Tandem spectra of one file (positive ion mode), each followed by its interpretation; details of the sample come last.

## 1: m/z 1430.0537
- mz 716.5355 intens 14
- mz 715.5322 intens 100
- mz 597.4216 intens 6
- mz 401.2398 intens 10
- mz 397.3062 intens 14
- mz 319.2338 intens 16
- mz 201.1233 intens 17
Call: Ion formula C72H141N12O16+; adduct and structure open. This ion alone may not settle the call. Much of the strong signal is not assigned to this ion. RT = 577 s

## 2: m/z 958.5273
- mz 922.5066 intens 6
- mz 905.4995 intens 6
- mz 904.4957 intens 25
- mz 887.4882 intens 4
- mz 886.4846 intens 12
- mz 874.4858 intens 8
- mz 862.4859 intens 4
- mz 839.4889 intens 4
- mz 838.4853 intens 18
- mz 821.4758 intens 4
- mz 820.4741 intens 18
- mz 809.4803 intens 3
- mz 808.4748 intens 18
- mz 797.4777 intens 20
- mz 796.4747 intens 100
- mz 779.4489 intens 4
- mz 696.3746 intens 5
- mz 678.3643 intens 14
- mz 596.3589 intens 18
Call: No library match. No formula scored well. Neutral losses: 3 H2O to 904.4957, C6H10O5 to 796.4747. RT = 584 s

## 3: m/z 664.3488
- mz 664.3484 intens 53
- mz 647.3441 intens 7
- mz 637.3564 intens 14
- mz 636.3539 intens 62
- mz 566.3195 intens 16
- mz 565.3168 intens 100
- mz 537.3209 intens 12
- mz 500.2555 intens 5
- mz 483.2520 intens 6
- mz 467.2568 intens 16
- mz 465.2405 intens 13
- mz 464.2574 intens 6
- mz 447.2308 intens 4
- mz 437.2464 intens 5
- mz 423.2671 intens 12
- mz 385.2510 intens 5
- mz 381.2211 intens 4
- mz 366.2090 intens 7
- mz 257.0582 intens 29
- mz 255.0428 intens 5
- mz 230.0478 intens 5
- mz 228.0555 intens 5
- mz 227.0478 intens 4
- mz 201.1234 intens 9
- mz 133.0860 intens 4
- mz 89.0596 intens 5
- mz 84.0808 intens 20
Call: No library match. No formula scored well. Neutral losses: CO to 636.3539. Fragments with one fitting formula: 84.0808 C5H10N+. RT = 590 s

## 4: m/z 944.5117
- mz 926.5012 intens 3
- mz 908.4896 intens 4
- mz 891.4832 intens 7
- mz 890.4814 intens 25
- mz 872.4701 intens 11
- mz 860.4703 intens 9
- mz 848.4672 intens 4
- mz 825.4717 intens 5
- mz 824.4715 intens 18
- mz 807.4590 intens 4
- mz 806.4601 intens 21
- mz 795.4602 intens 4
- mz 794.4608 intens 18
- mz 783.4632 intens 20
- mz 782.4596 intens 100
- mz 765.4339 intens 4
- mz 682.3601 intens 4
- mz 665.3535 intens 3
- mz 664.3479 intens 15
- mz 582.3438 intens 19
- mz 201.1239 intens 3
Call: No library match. No formula scored well. Neutral losses: 3 H2O to 890.4814, C6H10O5 to 782.4596. RT = 577 s

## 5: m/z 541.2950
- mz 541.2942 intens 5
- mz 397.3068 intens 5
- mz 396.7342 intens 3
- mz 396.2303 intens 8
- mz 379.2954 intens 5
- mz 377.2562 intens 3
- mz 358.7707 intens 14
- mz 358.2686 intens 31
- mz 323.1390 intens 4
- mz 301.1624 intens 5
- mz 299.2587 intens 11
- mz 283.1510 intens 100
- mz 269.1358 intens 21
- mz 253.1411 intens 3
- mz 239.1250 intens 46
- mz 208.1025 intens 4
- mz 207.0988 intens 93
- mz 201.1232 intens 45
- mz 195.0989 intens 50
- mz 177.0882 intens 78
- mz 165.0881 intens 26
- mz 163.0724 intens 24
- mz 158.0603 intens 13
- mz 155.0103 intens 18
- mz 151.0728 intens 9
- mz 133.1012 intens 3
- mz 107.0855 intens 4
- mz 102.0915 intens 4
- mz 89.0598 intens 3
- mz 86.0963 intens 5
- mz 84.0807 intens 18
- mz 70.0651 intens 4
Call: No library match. No formula scored well. Fragments with one fitting formula: 86.0963 C5H12N+, 84.0807 C5H10N+. RT = 581 s

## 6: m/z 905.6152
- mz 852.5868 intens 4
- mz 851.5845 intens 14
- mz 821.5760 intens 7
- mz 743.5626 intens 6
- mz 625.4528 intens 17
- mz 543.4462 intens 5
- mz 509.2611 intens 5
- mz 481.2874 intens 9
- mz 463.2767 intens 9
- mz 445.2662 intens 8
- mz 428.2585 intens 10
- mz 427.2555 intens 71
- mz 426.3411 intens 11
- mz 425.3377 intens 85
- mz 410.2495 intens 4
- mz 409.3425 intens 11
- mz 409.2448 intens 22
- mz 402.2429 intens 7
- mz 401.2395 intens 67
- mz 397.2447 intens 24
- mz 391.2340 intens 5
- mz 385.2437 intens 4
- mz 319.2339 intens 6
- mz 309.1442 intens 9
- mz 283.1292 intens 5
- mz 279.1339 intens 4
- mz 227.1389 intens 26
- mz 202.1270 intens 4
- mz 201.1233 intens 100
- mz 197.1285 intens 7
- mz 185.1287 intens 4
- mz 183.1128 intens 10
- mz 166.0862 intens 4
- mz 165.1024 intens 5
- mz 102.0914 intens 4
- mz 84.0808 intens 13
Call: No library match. No formula scored well. Neutral losses: 3 H2O to 851.5845. Fragments with one fitting formula: 84.0808 C5H10N+. RT = 590 s

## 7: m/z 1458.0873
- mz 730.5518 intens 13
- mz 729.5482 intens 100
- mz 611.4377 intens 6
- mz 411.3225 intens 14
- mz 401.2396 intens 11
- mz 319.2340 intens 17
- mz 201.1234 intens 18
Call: Ion formula probably C74H145N12O16+. This ion alone may not settle the call. Much of the strong signal is not assigned to this ion. RT = 592 s

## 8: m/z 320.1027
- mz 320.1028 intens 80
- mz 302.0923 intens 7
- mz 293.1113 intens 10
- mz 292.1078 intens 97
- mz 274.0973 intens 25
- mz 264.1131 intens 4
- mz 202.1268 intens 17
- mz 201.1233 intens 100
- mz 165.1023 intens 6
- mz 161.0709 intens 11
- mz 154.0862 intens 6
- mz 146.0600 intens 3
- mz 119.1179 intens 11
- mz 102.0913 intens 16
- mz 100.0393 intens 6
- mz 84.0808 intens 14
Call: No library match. Candidate ion formulas, none certain: C10H18N5O5S+ (85% of fragment height). Neutral losses: CO to 292.1078, CH2O2 to 274.0973. Fragments with one fitting formula: 165.1023 C9H13N2O+, 154.0862 C8H12NO2+, 119.1179 C5H15N2O+, 102.0913 C5H12NO+, 100.0393 C4H6NO2+, 84.0808 C5H10N+. RT = 582 s

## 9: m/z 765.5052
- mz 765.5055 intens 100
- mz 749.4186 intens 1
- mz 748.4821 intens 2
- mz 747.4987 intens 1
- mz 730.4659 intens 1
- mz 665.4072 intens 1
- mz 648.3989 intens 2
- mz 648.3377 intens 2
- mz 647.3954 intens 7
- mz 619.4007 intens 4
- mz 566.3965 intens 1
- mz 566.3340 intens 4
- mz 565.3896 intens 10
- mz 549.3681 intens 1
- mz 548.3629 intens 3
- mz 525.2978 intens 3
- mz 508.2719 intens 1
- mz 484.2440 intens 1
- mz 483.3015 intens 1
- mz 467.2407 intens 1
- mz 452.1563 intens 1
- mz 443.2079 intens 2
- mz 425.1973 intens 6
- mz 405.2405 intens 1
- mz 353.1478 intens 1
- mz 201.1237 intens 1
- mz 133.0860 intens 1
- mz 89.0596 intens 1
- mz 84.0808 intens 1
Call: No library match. No formula scored well. Fragments with one fitting formula: 133.0860 C6H13O3+, 89.0596 C4H9O2+, 84.0808 C5H10N+. RT = 580 s

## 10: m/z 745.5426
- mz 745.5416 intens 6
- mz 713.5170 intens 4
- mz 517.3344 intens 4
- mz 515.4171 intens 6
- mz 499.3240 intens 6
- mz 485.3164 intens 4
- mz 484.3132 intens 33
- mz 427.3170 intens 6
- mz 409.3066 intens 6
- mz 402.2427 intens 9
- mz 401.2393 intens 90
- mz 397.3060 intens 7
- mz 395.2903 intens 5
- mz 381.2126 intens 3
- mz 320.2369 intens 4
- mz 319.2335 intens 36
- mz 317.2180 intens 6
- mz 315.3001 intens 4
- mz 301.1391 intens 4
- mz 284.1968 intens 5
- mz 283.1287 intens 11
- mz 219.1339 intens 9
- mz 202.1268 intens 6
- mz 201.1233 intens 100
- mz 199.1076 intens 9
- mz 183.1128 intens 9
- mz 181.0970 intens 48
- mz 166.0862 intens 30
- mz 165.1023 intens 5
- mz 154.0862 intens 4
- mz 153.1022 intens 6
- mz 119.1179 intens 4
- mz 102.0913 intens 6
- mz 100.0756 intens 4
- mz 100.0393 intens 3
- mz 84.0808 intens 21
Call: Ion formula probably C37H73N6O9+. (p = 0.59). RT = 577 s.
Fragment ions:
84.0808: C5H10N+
100.0756: C5H10NO+
102.0913: C5H12NO+
153.1022: C8H13N2O+
165.1023: C9H13N2O+
166.0862: C9H12NO2+
181.0970: C9H13N2O2+
183.1128: C9H15N2O2+
199.1076: C9H15N2O3+
201.1233: C9H17N2O3+
219.1339: C9H19N2O4+
284.1968: C14H26N3O3+
315.3001: C18H39N2O2+
317.2180: C14H29N4O4+
319.2335: C14H31N4O4+
401.2393: C18H33N4O6+
427.3170: C23H43N2O5+
484.3132: C23H42N5O6+
515.4171: C27H55N4O5+
745.5416: C37H73N6O9+ precursor

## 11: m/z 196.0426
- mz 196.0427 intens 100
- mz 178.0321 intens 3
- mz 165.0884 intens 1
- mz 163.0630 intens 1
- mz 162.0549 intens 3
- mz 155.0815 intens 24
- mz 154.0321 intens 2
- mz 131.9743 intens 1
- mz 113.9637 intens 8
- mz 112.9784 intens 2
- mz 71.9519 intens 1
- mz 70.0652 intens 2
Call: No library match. No formula scored well. Neutral losses: H2O to 178.0321, H2S to 162.0549. Fragments with one fitting formula: 70.0652 C4H8N+. RT = 578 s

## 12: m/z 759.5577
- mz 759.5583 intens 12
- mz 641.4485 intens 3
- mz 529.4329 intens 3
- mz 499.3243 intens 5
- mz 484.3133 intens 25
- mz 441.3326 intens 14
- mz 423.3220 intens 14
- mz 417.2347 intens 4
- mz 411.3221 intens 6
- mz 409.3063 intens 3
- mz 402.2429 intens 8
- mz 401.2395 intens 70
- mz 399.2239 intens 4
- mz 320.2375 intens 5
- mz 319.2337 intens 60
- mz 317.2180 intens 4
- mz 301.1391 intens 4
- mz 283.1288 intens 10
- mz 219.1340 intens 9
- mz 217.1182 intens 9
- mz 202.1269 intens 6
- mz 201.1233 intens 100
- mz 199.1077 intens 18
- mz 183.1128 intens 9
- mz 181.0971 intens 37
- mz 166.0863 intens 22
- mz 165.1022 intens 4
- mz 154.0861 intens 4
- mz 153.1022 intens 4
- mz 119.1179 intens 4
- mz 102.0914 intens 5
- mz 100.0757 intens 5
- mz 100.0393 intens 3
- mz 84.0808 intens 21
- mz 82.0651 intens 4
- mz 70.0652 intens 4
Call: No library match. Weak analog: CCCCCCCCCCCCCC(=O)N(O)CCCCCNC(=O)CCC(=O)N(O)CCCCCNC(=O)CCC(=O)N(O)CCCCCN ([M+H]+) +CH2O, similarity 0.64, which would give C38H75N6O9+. No formula scored well. Fragments with one fitting formula: 102.0914 C5H12NO+, 84.0808 C5H10N+. RT = 588 s

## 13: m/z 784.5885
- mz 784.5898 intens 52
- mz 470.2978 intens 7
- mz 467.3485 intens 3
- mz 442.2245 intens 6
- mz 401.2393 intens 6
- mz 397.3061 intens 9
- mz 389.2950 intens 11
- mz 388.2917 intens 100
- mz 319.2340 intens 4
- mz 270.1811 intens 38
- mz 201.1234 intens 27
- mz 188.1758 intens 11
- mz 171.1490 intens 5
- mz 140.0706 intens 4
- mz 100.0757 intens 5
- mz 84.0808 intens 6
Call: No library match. No formula scored well. Fragments with one fitting formula: 100.0757 C5H10NO+, 84.0808 C5H10N+. RT = 575 s

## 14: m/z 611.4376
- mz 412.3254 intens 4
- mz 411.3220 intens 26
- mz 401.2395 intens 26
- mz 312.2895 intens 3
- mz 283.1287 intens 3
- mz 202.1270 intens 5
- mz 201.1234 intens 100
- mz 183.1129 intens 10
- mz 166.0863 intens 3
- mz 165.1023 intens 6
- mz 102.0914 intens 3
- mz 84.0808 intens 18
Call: Ion formula probably C32H59N4O7+. (p = 0.69). RT = 593 s.
Chance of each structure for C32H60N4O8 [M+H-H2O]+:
30% CC(C)CCCCCCCCCCC(=O)N(O)CCCCCNC(=O)CCC(=O)N(O)CCCCCNC(=O)CCC(=O)O
70% something else
Fragment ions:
84.0808: C5H10N+
165.1023: C9H13N2O+
183.1129: C9H15N2O2+
201.1234: C9H17N2O3+
401.2395: C18H33N4O6+
411.3220: C23H43N2O4+

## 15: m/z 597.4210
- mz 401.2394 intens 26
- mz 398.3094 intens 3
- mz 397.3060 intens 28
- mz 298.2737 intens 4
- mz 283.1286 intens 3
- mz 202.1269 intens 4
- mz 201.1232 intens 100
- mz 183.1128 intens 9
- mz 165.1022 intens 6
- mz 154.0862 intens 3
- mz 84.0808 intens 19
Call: Ion formula probably C31H57N4O7+. (p = 0.51). RT = 578 s.
Fragment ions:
84.0808: C5H10N+
165.1022: C9H13N2O+
183.1128: C9H15N2O2+
201.1232: C9H17N2O3+
298.2737: C18H36NO2+
397.3060: C22H41N2O4+
401.2394: C18H33N4O6+

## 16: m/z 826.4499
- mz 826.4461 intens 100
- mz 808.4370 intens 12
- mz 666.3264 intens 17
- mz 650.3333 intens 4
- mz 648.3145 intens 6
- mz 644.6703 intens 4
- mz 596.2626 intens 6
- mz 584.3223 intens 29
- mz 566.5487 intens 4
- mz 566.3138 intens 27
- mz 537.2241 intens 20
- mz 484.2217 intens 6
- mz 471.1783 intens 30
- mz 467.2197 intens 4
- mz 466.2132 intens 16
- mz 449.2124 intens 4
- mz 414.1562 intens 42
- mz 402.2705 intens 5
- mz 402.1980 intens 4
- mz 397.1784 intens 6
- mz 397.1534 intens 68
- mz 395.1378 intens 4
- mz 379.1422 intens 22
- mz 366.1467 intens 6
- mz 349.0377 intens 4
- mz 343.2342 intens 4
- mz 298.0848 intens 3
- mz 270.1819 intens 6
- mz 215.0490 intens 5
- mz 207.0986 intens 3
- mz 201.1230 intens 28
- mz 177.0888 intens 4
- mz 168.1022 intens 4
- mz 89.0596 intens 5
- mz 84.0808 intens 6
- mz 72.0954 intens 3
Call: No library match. No formula scored well. Neutral losses: H2O to 808.4370. Fragments with one fitting formula: 89.0596 C4H9O2+, 84.0808 C5H10N+. RT = 593 s

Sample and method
Sample origin: Micromonospora chokoriensis
MS platform: Q Exactive
Study design: Micromonospora chokoriensis strains were grown on A1 agar and extracted to look for desferrioxamine and ferrioxamine siderophores.
Preparation in this study: Bligh and Dyer liquid-liquid extraction of agar-grown cultures; dried lower layer reconstituted in methanol; LC-MS/MS on Q Exactive.
Method: Q Exactive
Extract: Bligh and Dyer extraction, lower layer, methanol reconstituted
Medium: A1 agar
Study: Micromonospora DesFerrioxamines
Keywords: Micromonospora, Desferrioxamine, Ferrioxamine
